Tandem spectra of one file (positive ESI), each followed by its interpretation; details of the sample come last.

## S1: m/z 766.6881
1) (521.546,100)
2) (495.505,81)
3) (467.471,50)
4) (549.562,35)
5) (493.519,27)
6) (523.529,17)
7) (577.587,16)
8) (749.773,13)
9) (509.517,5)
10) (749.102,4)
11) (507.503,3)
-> Composition C47H92NO6+; not identified further. This scan alone may not settle the call. RT 4174 s.

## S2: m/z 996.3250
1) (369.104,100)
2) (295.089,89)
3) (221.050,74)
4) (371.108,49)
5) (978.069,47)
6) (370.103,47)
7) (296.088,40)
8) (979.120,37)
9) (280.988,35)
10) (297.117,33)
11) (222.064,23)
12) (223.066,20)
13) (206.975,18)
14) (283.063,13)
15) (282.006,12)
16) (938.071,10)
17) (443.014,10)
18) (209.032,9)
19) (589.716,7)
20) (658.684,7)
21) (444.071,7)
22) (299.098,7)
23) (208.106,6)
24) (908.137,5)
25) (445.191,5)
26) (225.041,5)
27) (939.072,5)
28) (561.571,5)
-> Likely siloxane background ion. This scan alone may not settle the call. RT 4148 s.

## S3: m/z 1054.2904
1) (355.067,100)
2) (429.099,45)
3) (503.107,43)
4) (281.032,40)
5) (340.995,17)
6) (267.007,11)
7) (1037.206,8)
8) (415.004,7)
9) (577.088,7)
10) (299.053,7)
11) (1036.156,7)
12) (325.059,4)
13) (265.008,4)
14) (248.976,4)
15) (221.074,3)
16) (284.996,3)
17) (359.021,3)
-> Likely siloxane background ion. This scan alone may not settle the call. RT 4154 s.

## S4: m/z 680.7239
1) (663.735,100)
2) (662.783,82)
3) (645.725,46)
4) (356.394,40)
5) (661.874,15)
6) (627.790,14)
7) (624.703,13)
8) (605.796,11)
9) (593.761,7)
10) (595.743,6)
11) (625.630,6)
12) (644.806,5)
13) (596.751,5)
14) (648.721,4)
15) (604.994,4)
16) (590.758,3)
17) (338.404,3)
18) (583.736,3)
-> Likely inorganic or metal-containing ion. RT 4155 s.

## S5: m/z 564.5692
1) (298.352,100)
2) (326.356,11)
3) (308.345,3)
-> Best ion formula, uncertain: C37H74NO2+. Much of the strong signal is not assigned to this ion. RT 4165 s.

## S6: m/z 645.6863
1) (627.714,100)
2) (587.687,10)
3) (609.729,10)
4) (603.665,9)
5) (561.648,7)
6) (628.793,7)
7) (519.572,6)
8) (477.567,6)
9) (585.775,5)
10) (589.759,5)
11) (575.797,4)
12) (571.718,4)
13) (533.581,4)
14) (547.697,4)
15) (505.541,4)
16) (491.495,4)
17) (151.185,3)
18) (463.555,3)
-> Likely inorganic or metal-containing ion. RT 4162 s.

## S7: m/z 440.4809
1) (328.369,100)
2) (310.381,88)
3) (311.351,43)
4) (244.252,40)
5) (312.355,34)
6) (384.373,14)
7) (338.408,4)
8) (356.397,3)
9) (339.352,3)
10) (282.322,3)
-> Composition C29H62NO+; not identified further. This scan alone may not settle the call. Much of the strong signal is not assigned to this ion. RT 4177 s.

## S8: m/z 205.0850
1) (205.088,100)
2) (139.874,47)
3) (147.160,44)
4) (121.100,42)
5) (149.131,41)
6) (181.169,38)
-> Best ion formula, uncertain: C12H13O3+. This scan alone may not settle the call. RT 4183 s.

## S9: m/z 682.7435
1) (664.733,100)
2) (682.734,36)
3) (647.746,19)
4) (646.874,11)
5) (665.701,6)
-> Likely inorganic or metal-containing ion. RT 4159 s.

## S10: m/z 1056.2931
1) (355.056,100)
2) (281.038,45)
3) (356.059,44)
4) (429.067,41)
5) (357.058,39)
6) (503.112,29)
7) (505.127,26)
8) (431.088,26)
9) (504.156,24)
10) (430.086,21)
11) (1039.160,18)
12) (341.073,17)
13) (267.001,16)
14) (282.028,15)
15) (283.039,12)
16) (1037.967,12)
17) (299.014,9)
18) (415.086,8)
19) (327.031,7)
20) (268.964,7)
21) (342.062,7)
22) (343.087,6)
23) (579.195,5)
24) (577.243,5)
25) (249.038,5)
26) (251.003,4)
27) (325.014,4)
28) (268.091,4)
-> Likely siloxane background ion. This scan alone may not settle the call. RT 4154 s.

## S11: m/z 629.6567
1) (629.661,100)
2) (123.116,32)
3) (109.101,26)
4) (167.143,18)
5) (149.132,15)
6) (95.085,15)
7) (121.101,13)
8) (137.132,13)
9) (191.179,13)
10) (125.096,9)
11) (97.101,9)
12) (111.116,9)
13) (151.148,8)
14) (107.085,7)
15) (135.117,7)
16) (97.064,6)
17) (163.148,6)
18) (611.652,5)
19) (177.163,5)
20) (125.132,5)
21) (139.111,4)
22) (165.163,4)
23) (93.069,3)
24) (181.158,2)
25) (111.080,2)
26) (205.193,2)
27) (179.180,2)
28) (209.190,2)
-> Tentative formulas, best first: C44H85O+ 0.80. Under C44H85O+: assigned ions: 205.193 C15H25+, 191.179 C14H23+, 181.158 C12H21O+, 179.180 C13H23+, 177.163 C13H21+, 167.143 C11H19O+, 165.163 C12H21+, 163.148 C12H19+, 151.148 C11H19+, 149.132 C11H17+, 139.111 C9H15O+, 137.132 C10H17+, 135.117 C10H15+, 125.132 C9H17+, 125.096 C8H13O+, 123.116 C9H15+, 121.101 C9H13+, 111.116 C8H15+, 111.080 C7H11O+, 109.101 C8H13+, 107.085 C8H11+, 97.101 C7H13+, 97.064 C6H9O+, 95.085 C7H11+, 93.069 C7H9+. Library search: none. RT 4150 s.

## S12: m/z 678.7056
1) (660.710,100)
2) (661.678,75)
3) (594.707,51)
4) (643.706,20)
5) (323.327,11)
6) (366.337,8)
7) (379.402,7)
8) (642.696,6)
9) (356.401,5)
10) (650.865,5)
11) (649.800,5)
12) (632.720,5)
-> Likely inorganic or metal-containing ion. RT 4136 s.

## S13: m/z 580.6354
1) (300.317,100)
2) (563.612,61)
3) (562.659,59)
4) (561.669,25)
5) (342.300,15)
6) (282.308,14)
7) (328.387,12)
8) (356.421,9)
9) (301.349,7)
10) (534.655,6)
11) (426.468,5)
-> Composition C39H82NO+; not identified further. This scan alone may not settle the call. RT 4161 s.

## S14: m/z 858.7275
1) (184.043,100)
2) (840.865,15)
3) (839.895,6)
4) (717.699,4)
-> Best ion formula, uncertain: C50H101NO7P+. This scan alone may not settle the call. RT 4166 s.

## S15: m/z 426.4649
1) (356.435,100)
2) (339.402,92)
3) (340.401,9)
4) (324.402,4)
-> Composition C28H60NO+; not identified further. This scan alone may not settle the call. RT 4140 s.

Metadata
Sample origin: Homo sapiens
Mass spectrometer: LTQ Orbitrap Velos
Treatment: icMERS-CoV infection
Material: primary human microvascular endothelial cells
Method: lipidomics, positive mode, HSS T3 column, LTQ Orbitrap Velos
Extract: MPLEx chloroform phase (lipids)
Time: 24 h
Project: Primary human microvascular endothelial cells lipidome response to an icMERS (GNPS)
